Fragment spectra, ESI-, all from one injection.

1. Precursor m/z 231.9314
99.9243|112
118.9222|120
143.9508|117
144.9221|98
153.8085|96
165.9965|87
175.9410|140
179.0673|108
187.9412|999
Likely inorganic or metal-containing ion. Confidence 0.80. tR 1001 s. CE 21.5.

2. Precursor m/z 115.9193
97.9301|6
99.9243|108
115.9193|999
Likely inorganic or metal-containing ion. This scan alone may not settle the call. Confidence 0.78. tR 1001 s. CE 21.5.

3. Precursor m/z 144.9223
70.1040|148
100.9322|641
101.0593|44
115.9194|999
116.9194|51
Likely inorganic or metal-containing ion. Confidence 0.80. tR 1002 s. CE 21.5.

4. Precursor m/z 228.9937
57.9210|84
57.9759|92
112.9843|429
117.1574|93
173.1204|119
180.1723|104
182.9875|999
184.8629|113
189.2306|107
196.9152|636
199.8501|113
Likely inorganic or metal-containing ion. Confidence 0.80. tR 1003 s. CE 21.5.

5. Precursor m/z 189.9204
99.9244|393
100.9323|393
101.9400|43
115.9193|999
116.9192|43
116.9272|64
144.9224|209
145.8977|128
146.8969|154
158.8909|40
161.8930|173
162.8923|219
Likely inorganic or metal-containing ion. Confidence 0.80. tR 1003 s. CE 21.5.

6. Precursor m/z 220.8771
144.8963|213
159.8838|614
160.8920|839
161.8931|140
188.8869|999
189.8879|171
Likely inorganic or metal-containing ion. Confidence 0.80. tR 1003 s. CE 21.5.

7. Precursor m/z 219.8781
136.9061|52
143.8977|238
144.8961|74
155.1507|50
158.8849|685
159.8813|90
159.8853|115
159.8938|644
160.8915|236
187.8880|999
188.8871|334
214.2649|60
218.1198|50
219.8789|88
Likely inorganic or metal-containing ion. Confidence 0.80. tR 1003 s. CE 21.5.

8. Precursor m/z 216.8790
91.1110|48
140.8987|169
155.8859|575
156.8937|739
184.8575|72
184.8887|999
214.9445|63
Likely inorganic or metal-containing ion. Confidence 0.80. tR 1003 s. CE 21.5.

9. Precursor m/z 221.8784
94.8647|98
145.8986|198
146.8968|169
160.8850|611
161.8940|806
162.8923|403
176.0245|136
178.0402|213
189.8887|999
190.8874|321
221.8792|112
Likely inorganic or metal-containing ion. Confidence 0.80. tR 1003 s. CE 21.5.

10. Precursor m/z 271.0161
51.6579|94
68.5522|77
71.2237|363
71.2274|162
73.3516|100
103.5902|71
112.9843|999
Likely inorganic or metal-containing ion. This scan alone may not settle the call. Confidence 0.78. tR 1004 s. CE 21.5.

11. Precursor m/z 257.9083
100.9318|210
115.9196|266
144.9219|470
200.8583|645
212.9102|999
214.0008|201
Likely inorganic or metal-containing ion. Confidence 0.80. tR 1006 s. CE 21.5.

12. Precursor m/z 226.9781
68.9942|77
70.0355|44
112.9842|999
Likely inorganic or metal-containing ion. This scan alone may not settle the call. Confidence 0.78. tR 1006 s. CE 21.5.

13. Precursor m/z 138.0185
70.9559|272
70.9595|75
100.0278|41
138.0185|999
Likely inorganic or metal-containing ion. Confidence 0.80. tR 1006 s. CE 21.5.

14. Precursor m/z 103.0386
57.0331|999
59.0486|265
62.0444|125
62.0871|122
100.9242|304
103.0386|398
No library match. Formula: undetermined. Losses from the precursor: CO2 to 59.0486, CH2O2 to 57.0331. tR 1008 s. CE 21.5.

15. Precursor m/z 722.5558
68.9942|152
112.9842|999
Best ion formula, uncertain: C40H77NNaO8-. This ion alone may not settle the call. tR 1009 s. CE 21.5.

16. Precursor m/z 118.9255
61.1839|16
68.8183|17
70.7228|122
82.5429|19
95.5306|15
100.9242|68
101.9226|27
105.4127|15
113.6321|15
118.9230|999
Likely inorganic or metal-containing ion. This scan alone may not settle the call. Confidence 0.78. The spectrum may be mixed. tR 1011 s. CE 21.5.

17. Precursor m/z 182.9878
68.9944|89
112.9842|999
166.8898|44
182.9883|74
Likely inorganic or metal-containing ion. Confidence 0.80. tR 1011 s. CE 21.5.

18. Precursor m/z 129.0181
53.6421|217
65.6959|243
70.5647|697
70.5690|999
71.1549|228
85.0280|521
Likely inorganic or metal-containing ion. This scan alone may not settle the call. Confidence 0.78. The spectrum may be mixed. tR 1011 s. CE 21.5.

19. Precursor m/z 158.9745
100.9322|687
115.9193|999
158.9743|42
Likely inorganic or metal-containing ion. Confidence 0.80. tR 1012 s. CE 21.5.

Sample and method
Species: Solanum lycopersicum
Instrument: Thermo Q Exactive Plus Orbitrap
Preparation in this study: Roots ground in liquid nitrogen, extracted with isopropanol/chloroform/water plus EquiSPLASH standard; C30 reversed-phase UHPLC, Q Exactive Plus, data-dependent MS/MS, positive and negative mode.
Run details: extract: isopropanol/chloroform/methanol lipid extraction; treatment: hypoxia (48 h waterlogging); material: roots; method: C30 reversed phase, negative mode; strain: Moneymaker
Project: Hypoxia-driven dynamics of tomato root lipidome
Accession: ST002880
